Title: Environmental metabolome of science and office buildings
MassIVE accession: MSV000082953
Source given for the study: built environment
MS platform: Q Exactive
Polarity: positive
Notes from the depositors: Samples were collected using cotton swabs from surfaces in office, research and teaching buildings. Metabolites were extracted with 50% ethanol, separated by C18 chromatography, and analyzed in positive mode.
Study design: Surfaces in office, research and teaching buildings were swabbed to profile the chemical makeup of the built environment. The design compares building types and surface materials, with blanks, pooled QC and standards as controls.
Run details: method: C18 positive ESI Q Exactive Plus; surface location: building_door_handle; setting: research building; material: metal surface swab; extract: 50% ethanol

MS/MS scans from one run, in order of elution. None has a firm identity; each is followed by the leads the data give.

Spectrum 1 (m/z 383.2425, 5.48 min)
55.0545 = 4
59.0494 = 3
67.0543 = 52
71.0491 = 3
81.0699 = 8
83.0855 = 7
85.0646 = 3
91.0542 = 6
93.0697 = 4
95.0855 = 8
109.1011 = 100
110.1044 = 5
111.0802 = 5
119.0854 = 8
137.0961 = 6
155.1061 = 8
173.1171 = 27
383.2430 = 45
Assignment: Ion formula probably C21H35O6+. This ion alone may not settle the call. Estimated probability 0.72.
Peaks: 383.2430 = C21H35O6+ (precursor) | 173.1171 = C9H17O3+ | 155.1061 = C9H15O2+ | 137.0961 = C9H13O+ | 119.0854 = C9H11+ | 111.0802 = C7H11O+ | 109.1011 = C8H13+ | 95.0855 = C7H11+ | 93.0697 = C7H9+ | 91.0542 = C7H7+ | 83.0855 = C6H11+ | 81.0699 = C6H9+ | 67.0543 = C5H7+ | 55.0545 = C4H7+

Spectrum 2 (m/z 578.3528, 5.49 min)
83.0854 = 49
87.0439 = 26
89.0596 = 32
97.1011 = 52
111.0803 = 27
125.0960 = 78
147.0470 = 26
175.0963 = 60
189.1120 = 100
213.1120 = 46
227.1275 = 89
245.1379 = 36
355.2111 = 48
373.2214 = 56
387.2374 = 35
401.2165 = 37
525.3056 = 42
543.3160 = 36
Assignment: Ion formula probably C28H52NO11+.
Peaks: 543.3160 = C28H47O10+ loss of H2O + NH3 | 525.3056 = C28H45O9+ loss of 2 H2O + NH3 | 401.2165 = C20H33O8+ loss of C8H19NO3 | 387.2374 = C20H35O7+ loss of C8H17NO4 | 373.2214 = C19H33O7+ | 355.2111 = C19H31O6+ | 245.1379 = C12H21O5+ | 227.1275 = C12H19O4+ | 213.1120 = C11H17O4+ | 189.1120 = C9H17O4+ | 175.0963 = C8H15O4+ | 125.0960 = C8H13O+ | 111.0803 = C7H11O+ | 97.1011 = C7H13+ | 89.0596 = C4H9O2+ | 87.0439 = C4H7O2+ | 83.0854 = C6H11+

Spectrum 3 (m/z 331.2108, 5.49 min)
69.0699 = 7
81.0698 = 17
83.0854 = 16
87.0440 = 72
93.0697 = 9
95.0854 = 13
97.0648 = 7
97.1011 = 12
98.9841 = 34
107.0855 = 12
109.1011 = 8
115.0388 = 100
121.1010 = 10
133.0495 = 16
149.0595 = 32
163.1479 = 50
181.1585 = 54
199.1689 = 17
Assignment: Likely formula C17H30O6 ([M+H]+, ion C17H31O6+). Estimated probability 0.81.
Peaks: 199.1689 = C12H23O2+ loss of C5H8O4 | 181.1585 = C12H21O+ loss of C5H10O5 | 163.1479 = C12H19+ loss of C5H12O6 | 149.0595 = C9H9O2+ loss of C8H22O4 | 133.0495 = C5H9O4+ loss of C12H22O2 | 121.1010 = C9H13+ | 115.0388 = C5H7O3+ | 109.1011 = C8H13+ | 107.0855 = C8H11+ | 97.1011 = C7H13+ | 97.0648 = C6H9O+ | 95.0854 = C7H11+ | 93.0697 = C7H9+ | 87.0440 = C4H7O2+ | 83.0854 = C6H11+ | 81.0698 = C6H9+ | 69.0699 = C5H9+

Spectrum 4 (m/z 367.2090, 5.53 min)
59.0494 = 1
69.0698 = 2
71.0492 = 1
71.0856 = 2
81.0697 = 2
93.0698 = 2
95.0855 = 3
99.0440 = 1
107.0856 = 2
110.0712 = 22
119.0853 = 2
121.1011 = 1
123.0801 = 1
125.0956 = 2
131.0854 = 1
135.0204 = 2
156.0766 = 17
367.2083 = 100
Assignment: Ion formula probably C18H32NaO6+. This scan alone may not settle the call.

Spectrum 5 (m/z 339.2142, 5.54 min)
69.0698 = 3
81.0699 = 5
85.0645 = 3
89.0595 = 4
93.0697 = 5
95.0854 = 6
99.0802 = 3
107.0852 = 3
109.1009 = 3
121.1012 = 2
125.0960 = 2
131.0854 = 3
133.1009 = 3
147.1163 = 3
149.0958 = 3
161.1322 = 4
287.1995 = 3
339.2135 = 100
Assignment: Likely formula C17H32O5 ([M+Na]+, ion C17H32NaO5+). This scan alone may not settle the call. Estimated probability 0.75.
Peaks: 339.2135 = C17H32NaO5+ (precursor) | 161.1322 = C12H17+ loss of C5H15NaO5 | 149.0958 = C10H13O+ loss of C7H19NaO4 | 147.1163 = C11H15+ loss of C6H17NaO5 | 131.0854 = C10H11+ | 125.0960 = C8H13O+ | 121.1012 = C9H13+ | 109.1009 = C8H13+ | 107.0852 = C8H11+ | 99.0802 = C6H11O+ | 95.0854 = C7H11+ | 93.0697 = C7H9+ | 85.0645 = C5H9O+ | 81.0699 = C6H9+ | 69.0698 = C5H9+

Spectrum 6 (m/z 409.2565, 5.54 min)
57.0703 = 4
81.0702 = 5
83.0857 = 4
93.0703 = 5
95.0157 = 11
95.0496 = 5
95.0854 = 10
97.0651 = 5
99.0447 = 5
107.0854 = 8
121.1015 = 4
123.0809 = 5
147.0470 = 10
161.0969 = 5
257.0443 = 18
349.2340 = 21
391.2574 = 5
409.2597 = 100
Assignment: Fragments with one fitting formula: 123.0809 C8H11O+, 121.1015 C9H13+, 107.0854 C8H11+, 97.0651 C6H9O+, 95.0854 C7H11+, 95.0496 C6H7O+, 93.0703 C7H9+, 83.0857 C6H11+, 81.0702 C6H9+, 57.0703 C4H9+.

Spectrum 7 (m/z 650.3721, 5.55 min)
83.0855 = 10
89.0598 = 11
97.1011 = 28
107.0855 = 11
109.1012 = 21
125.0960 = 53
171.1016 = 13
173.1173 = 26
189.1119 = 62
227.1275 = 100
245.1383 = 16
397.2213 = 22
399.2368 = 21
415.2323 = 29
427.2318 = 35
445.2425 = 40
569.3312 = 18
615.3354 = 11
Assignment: Ion formula probably C31H56NO13+.
Peaks: 615.3354 = C31H51O12+ loss of H2O + NH3 | 569.3312 = C30H49O10+ loss of CH7NO3 | 445.2425 = C22H37O9+ | 427.2318 = C22H35O8+ | 415.2323 = C21H35O8+ | 399.2368 = C21H35O7+ | 397.2213 = C21H33O7+ | 245.1383 = C12H21O5+ | 227.1275 = C12H19O4+ | 189.1119 = C9H17O4+ | 173.1173 = C9H17O3+ | 171.1016 = C9H15O3+ | 125.0960 = C8H13O+ | 109.1012 = C8H13+ | 107.0855 = C8H11+ | 97.1011 = C7H13+ | 89.0598 = C4H9O2+ | 83.0855 = C6H11+

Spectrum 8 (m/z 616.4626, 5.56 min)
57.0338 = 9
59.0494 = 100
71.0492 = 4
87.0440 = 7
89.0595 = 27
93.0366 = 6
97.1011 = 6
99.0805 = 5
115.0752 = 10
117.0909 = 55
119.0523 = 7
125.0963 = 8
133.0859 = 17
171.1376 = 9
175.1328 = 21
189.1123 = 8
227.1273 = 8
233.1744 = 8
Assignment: Likely PPG (10), CC(O)COC(C)COC(C)COC(C)COC(C)COC(C)COC(C)COC(C)COC(C)COC(C)CO (C30H62O11, [M+NH4]+). Estimated probability 0.76.
Peaks: 233.1744 = C12H25O4+ | 227.1273 = C12H19O4+ | 189.1123 = C9H17O4+ | 175.1328 = C9H19O3+ | 171.1376 = C10H19O2+ | 125.0963 = C8H13O+ | 117.0909 = C6H13O2+ | 115.0752 = C6H11O2+ | 99.0805 = C6H11O+ | 97.1011 = C7H13+ | 89.0595 = C4H9O2+ (piece *COC(C)CO) | 87.0440 = C4H7O2+ | 71.0492 = C4H7O+ | 59.0494 = C3H7O+ | 57.0338 = C3H5O+
Ranked candidates for C30H62O11 [M+NH4]+: PPG (10), CC(O)COC(C)COC(C)COC(C)COC(C)COC(C)COC(C)COC(C)COC(C)COC(C)CO 76% | CC(O)COC(C)COC(C)COC(C)COC(C)COCC(C)OCC(C)OCC(C)OCC(C)OCC(C)O 6% | something else 18%

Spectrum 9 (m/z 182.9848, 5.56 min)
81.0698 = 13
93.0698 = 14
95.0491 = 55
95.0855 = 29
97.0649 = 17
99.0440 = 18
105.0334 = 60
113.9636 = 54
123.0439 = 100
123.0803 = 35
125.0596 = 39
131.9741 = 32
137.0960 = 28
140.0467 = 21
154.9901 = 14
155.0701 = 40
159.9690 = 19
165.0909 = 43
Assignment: Reads as iron adduct ion (FeC5H7N2O2+). This scan alone may not settle the call. Estimated probability 0.92.

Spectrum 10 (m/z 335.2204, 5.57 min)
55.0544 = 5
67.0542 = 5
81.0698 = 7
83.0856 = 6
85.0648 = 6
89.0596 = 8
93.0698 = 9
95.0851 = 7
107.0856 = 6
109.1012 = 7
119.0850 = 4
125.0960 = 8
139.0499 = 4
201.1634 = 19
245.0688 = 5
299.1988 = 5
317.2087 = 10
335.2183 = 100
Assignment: Losses from the precursor: 2 H2O to 299.1988. Fragments with one fitting formula: 125.0960 C8H13O+, 119.0850 C9H11+, 109.1012 C8H13+, 107.0856 C8H11+, 95.0851 C7H11+, 93.0698 C7H9+, 89.0596 C4H9O2+, 85.0648 C5H9O+, 83.0856 C6H11+, 81.0698 C6H9+, 67.0542 C5H7+, 55.0544 C4H7+. Commonly read as 89.0596 (polyethylene glycol unit), though other structures fit.

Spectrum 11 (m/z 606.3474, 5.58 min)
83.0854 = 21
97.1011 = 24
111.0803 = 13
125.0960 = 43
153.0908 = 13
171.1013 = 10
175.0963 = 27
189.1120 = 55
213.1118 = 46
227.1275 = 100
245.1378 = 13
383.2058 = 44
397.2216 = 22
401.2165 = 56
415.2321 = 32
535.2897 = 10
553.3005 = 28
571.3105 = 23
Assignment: Ion formula probably C29H52NO12+.
Peaks: 571.3105 = C29H47O11+ loss of H2O + NH3 | 553.3005 = C29H45O10+ loss of 2 H2O + NH3 | 535.2897 = C29H43O9+ loss of H9NO3 | 415.2321 = C21H35O8+ loss of C8H17NO4 | 401.2165 = C20H33O8+ | 397.2216 = C21H33O7+ | 383.2058 = C20H31O7+ | 245.1378 = C12H21O5+ | 227.1275 = C12H19O4+ | 213.1118 = C11H17O4+ | 189.1120 = C9H17O4+ | 175.0963 = C8H15O4+ | 171.1013 = C9H15O3+ | 153.0908 = C9H13O2+ | 125.0960 = C8H13O+ | 111.0803 = C7H11O+ | 97.1011 = C7H13+ | 83.0854 = C6H11+

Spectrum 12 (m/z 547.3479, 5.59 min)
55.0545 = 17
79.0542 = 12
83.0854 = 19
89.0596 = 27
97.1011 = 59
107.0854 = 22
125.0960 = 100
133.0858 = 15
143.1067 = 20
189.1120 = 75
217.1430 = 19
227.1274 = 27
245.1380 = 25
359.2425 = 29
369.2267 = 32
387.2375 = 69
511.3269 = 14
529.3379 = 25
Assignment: Likely formula C28H50O10 ([M+H]+, ion C28H51O10+). Estimated probability 0.84.
Peaks: 529.3379 = C28H49O9+ loss of H2O | 511.3269 = C28H47O8+ loss of 2 H2O | 387.2375 = C20H35O7+ loss of C8H16O3 | 369.2267 = C20H33O6+ loss of C8H18O4 | 359.2425 = C19H35O6+ loss of C9H16O4 | 245.1380 = C12H21O5+ | 227.1274 = C12H19O4+ | 217.1430 = C11H21O4+ | 189.1120 = C9H17O4+ | 143.1067 = C8H15O2+ | 125.0960 = C8H13O+ | 107.0854 = C8H11+ | 97.1011 = C7H13+ | 89.0596 = C4H9O2+ | 83.0854 = C6H11+ | 79.0542 = C6H7+ | 55.0545 = C4H7+

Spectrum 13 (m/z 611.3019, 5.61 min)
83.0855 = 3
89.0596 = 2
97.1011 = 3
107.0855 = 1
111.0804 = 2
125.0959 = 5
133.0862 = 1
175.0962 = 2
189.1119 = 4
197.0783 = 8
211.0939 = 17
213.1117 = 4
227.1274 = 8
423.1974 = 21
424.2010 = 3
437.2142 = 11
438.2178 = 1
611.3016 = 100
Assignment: Ion formula probably C29H48NaO12+.
Peaks: 611.3016 = C29H48NaO12+ (precursor) | 437.2142 = C21H34NaO8+ loss of C8H14O4 | 423.1974 = C20H32NaO8+ loss of C9H16O4 | 227.1274 = C12H19O4+ | 213.1117 = C11H17O4+ | 211.0939 = C9H16NaO4+ | 197.0783 = C8H14NaO4+ | 189.1119 = C9H17O4+ | 175.0962 = C8H15O4+ | 125.0959 = C8H13O+ | 111.0804 = C7H11O+ | 107.0855 = C8H11+ | 97.1011 = C7H13+ | 89.0596 = C4H9O2+ | 83.0855 = C6H11+

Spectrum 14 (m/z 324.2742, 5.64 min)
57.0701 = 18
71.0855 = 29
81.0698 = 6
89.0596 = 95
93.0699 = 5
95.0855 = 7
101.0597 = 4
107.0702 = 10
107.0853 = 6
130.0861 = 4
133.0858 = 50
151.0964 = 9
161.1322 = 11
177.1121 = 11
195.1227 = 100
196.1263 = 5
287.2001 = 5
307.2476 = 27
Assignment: [M+NH4]+ of C16H34O5; best candidate, uncertain: CCCCCCCCOCCOCCOCCOCCO. Estimated probability 0.65.
Peaks: 307.2476 = C16H35O5+ loss of NH3 | 195.1227 = C8H19O5+ loss of C8H19N | 161.1322 = C12H17+ loss of C4H21NO5 | 151.0964 = C6H15O4+ loss of C10H23NO | 107.0853 = C8H11+ | 107.0702 = C4H11O3+ | 101.0597 = C5H9O2+ | 95.0855 = C7H11+ | 93.0699 = C7H9+ | 89.0596 = C4H9O2+ | 81.0698 = C6H9+ | 71.0855 = C5H11+ | 57.0701 = C4H9+
Ranked candidates for C16H34O5 [M+NH4]+: CCCCCCCCOCCOCCOCCOCCO 65% | something else 35%

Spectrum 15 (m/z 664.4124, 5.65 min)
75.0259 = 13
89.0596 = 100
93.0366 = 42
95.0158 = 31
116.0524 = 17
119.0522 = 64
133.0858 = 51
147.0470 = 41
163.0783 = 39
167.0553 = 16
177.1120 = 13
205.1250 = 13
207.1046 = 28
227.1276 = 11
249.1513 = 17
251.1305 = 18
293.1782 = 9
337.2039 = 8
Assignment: Fragments with one fitting formula: 89.0596 C4H9O2+. Commonly read as 89.0596 (polyethylene glycol unit), though other structures fit.
